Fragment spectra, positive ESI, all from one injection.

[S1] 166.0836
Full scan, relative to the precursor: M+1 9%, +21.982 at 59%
120.0792 100 C8H10N+;
121.0823 11
Result: Composition C9H12NO2+; not identified further. (p = 0.92). Eluted at 87 s. Energy setting: 11.
Chance of each structure: Cinnamic acid, O=C(O)C=Cc1ccccc1 as [M+NH4]+ (0.30); Phenylalanine, NC(Cc1ccccc1)C(=O)O as [M+H]+ (0.08); none of these (0.62)

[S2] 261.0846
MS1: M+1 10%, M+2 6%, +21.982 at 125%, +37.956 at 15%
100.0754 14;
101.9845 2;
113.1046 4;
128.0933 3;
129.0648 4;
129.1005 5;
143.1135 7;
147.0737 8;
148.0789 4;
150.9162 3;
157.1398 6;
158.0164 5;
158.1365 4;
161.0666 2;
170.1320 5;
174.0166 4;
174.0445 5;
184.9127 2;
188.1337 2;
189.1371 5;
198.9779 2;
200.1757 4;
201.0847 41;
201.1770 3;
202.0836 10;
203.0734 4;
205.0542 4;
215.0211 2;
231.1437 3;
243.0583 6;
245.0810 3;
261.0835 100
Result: By mass alone: 129.0648 C5H9N2O2+, 100.0754 C5H10NO+. Candidate ion formulas, none certain: C13H13N2O4+ (score 0.29, explains 38%). Eluted at 78 s. Energy setting: 18.

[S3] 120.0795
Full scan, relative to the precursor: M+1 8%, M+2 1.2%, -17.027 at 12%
101.0127 1;
103.0531 18 C8H7+;
104.0562 2;
120.0790 100 C8H10N+ precursor
Result: Tentative composition C8H10N+. (p = 0.66). Eluted at 87 s. Energy setting: 7.

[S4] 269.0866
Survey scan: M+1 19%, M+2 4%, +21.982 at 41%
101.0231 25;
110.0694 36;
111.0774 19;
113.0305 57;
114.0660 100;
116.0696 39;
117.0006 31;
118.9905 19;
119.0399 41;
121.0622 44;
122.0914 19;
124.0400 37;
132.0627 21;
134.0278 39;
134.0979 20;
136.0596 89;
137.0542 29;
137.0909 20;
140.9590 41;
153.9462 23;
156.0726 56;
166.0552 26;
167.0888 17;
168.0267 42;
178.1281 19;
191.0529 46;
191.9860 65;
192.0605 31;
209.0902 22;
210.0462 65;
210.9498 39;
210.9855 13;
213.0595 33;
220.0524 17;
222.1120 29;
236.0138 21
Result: By mass alone: 116.0696 C5H10NO2+, 101.0231 C4H5O3+. Eluted at 85 s. Energy setting: 19.

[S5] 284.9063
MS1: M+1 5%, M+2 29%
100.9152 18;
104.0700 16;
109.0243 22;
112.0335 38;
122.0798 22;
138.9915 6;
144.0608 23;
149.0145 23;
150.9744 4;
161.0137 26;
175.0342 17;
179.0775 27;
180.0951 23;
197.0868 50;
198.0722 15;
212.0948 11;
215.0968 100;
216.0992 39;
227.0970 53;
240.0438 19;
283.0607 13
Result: No annotation. Eluted at 69 s. Energy setting: 20.

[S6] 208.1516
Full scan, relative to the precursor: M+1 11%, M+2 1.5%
102.0900 5 C5H12NO+;
107.0463 5;
115.0965 6;
116.0689 7;
120.0432 6;
120.0794 10 C8H10N+;
122.0555 4;
132.1007 10 C6H14NO2+;
134.0792 5 C5H12NO3+;
136.0735 8;
137.0439 4;
146.0571 8;
146.1154 73 C7H16NO2+;
147.1172 7;
150.1109 10 C6H16NO3+;
151.1095 4;
177.0607 5;
190.1059 4;
208.1520 100 C9H22NO4+ precursor
Result: Tentative composition C9H22NO4+. This spectrum alone may not be enough to confirm it. (p = 0.81). Eluted at 84 s. Energy setting: 14.
Chance of each structure for C9H22NO4 [M]+: tris(2-hydroxyethyl)-(2-hydroxypropyl)azanium, CC(O)C[N+](CCO)(CCO)CCO (0.14); tris(2-hydroxyethyl)-(3-hydroxypropyl)azanium, OCCC[N+](CCO)(CCO)CCO (0.06); none of these (0.80)

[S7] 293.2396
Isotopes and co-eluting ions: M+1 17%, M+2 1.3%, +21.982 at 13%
102.0898 11 C5H12NO+;
142.1198 14;
160.1313 100 C8H18NO2+;
161.1336 5
Result: [M+H]+ of C14H32N2O4; best candidate, uncertain: Edetol, CC(O)CN(CCN(CC(C)O)CC(C)O)CC(C)O. A better scan would help confirm this. (p = 0.54). Eluted at 84 s. Energy setting: 21.
Chance of each structure for C14H32N2O4 [M+H]+: Edetol, CC(O)CN(CCN(CC(C)O)CC(C)O)CC(C)O (0.54); none of these (0.46)

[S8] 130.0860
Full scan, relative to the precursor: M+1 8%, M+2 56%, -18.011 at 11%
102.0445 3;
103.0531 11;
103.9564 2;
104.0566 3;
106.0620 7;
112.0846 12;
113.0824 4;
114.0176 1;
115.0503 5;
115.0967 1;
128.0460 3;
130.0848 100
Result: No confident match or formula. Eluted at 88 s. Energy setting: 8.

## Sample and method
Sample origin: Homo sapiens
Instrument: Agilent 6550 QTOF
Material: follicular fluid
Method: RPLC positive mode
Run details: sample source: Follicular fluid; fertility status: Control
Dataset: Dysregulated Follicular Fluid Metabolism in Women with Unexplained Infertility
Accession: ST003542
